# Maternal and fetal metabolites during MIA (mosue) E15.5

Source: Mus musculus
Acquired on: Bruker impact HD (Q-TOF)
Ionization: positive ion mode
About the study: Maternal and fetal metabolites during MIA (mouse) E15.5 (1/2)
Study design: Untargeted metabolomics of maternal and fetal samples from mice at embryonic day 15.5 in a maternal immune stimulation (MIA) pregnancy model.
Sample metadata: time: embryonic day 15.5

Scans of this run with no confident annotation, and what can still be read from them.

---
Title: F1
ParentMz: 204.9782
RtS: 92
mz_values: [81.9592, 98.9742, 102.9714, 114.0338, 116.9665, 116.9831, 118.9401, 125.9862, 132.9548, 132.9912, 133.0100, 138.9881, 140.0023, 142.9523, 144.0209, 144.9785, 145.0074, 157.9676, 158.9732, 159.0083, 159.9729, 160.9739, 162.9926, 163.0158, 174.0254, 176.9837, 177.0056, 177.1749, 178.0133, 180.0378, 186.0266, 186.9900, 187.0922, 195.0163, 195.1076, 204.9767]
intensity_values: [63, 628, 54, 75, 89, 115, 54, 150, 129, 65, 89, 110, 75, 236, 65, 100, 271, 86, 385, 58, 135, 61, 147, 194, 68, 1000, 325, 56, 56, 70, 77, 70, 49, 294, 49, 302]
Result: Mass differences fit CO to 176.9837, CH2O2 to 158.9732. No confident formula. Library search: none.

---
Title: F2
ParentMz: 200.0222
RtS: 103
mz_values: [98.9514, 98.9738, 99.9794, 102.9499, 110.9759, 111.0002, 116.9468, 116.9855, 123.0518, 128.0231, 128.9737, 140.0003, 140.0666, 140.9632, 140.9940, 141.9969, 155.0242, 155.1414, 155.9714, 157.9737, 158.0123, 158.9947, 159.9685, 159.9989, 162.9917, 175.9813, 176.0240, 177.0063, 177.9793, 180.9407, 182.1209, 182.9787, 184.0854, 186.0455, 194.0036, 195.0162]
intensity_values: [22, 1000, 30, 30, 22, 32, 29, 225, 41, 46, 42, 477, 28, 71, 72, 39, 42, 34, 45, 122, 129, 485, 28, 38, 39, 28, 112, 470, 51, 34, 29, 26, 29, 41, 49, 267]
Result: Likely calcium adduct ion: CaC6H10NO4+. Estimated probability 0.97.

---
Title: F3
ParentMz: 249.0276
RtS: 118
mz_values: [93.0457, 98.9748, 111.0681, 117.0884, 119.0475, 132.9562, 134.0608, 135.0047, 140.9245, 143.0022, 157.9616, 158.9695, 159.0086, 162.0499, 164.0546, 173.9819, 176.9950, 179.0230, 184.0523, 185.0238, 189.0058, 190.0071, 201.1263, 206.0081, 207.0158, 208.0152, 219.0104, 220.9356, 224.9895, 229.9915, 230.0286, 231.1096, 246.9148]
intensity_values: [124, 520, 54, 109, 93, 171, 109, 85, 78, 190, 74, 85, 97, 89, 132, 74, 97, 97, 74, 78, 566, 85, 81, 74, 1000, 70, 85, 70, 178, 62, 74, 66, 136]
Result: Mass differences fit C2H2O to 207.0158, C2H4O2 to 189.0058. No confident formula. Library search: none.
